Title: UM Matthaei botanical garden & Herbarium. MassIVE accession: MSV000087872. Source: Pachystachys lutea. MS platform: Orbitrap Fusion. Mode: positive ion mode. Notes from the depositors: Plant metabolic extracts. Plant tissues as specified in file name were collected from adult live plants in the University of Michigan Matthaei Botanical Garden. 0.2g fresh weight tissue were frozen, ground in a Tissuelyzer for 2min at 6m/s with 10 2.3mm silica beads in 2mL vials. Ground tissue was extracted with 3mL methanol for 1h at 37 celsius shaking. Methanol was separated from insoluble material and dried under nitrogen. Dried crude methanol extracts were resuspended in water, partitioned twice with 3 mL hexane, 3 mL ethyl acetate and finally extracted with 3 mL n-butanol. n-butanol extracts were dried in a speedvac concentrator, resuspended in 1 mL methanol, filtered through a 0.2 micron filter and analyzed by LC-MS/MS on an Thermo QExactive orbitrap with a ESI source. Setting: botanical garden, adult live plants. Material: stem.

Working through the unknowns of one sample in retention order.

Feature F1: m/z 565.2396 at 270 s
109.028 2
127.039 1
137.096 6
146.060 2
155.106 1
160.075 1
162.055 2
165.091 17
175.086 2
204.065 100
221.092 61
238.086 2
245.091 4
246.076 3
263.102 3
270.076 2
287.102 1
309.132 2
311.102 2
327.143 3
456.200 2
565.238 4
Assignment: Best ion formula, uncertain: C27H37N2O11+.
Peak assignments: 137.096 C9H13O+; 165.091 C10H13O2+; 204.065 C11H10NO3+; 221.092 C11H13N2O3+; 245.091 C13H13N2O3+; 565.238 precursor

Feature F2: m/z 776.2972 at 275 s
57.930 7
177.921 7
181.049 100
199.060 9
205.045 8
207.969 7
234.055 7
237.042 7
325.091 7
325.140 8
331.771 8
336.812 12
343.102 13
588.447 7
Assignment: C34H50NO19+; most likely C34H46O19 as [M+NH4]+. No structure assigned. Likely class: Tannins.
Peak assignments: 181.049 C9H9O4+; 199.060 C9H11O5+; 234.055 C15H8NO2+; 325.091 C15H17O8+; 343.102 C15H19O9+

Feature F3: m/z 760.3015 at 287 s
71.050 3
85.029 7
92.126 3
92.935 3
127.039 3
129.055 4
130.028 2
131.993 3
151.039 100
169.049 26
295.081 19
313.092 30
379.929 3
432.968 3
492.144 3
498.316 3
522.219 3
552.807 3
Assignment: Best ion formula, uncertain: C34H50NO18+.
Peak assignments: 85.029 C4H5O2+; 129.055 C6H9O3+; 151.039 C8H7O3+; 169.049 C8H9O4+; 295.081 C14H15O7+; 313.092 C14H17O8+

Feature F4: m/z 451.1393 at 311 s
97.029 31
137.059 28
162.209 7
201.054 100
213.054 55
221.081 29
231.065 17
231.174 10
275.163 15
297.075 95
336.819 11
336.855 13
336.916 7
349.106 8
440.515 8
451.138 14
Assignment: Tentative formulas, best first: C25H23O8+, score 0.86. If C25H23O8+: peaks explained: 349.106 C21H17O5+, 297.075 C17H13O5+, 231.065 C13H11O4+, 221.081 C12H13O4+, 213.054 C13H9O3+, 201.054 C12H9O3+, 137.059 C8H9O2+, 97.029 C5H5O2+. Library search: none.

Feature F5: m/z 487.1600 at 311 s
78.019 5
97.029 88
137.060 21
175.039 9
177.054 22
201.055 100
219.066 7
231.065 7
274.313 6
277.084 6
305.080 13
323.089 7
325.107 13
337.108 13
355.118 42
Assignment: Best ion formula, uncertain: C25H27O10+.
Peak assignments: 97.029 C5H5O2+; 137.060 C8H9O2+; 175.039 C10H7O3+; 177.054 C10H9O3+; 201.055 C12H9O3+; 219.066 C12H11O4+; 231.065 C13H11O4+; 305.080 C19H13O4+; 325.107 C19H17O5+; 337.108 C20H17O5+; 355.118 C20H19O6+

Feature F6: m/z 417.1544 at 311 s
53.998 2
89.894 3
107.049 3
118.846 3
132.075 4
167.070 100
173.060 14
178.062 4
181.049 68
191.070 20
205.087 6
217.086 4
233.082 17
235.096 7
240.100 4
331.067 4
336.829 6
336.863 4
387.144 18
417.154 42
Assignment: [M+H-H2O]+ of C22H26O9; best candidate, uncertain: Ciwujiatone, COc1cc(C(=O)C2COC(c3cc(OC)c(O)c(OC)c3)C2CO)cc(OC)c1O. Likely class: Furanoid lignans.
Peak assignments: 167.070 C9H11O3+; 173.060 C11H9O2+; 181.049 C9H9O4+; 191.070 C11H11O3+; 205.087 C12H13O3+; 233.082 C13H13O4+; 235.096 C13H15O4+; 387.144 C21H23O7+; 417.154 precursor
Candidates for C22H26O9 [M+H-H2O]+, with the chance of each: Ciwujiatone, COc1cc(C(=O)C2COC(c3cc(OC)c(O)c(OC)c3)C2CO)cc(OC)c1O 59%; COc1cc(C2OCC3C2COC3(O)c2cc(OC)c(O)c(OC)c2)cc(OC)c1O (in silico) 3%; other 38%

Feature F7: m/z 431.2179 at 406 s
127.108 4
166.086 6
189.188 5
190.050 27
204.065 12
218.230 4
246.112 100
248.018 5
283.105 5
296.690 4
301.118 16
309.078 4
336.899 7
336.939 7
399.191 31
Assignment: C23H31N2O6+; most likely C23H30N2O6 as [M+H]+. No structure assigned.
Peak assignments: 166.086 C9H12NO2+; 190.050 C10H8NO3+; 204.065 C11H10NO3+; 246.112 C14H16NO3+; 301.118 C16H17N2O4+; 399.191 C22H27N2O5+
